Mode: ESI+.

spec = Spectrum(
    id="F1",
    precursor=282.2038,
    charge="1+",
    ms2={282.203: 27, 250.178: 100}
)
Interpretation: Mass differences fit CH4O to 250.178. No formula scored well. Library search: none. Observed at 0.4 min.

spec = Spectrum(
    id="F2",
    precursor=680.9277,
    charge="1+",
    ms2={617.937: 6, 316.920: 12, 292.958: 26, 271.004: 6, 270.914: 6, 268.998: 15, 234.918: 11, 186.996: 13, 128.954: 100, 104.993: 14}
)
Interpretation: Reads as inorganic or metal-containing ion. (p = 0.65). Observed at 0.4 min.

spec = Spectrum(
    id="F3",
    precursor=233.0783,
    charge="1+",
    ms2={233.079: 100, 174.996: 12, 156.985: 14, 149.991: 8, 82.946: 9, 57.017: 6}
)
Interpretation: Tentative composition C11H14NaO4+. Observed at 0.4 min.

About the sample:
Organism: Homo sapiens
Mass spectrometer: Thermo Scientific Q Exactive Orbitrap
Study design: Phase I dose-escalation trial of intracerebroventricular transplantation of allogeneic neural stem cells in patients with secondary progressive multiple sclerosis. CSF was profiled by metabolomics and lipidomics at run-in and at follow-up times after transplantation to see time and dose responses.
Sample metadata: treatment: intracerebroventricular transplantation of allogeneic neural stem cells; time: 1 month after transplantation; clinical group: secondary progressive multiple sclerosis; material: cerebrospinal fluid; method: lipidomics positive mode
Data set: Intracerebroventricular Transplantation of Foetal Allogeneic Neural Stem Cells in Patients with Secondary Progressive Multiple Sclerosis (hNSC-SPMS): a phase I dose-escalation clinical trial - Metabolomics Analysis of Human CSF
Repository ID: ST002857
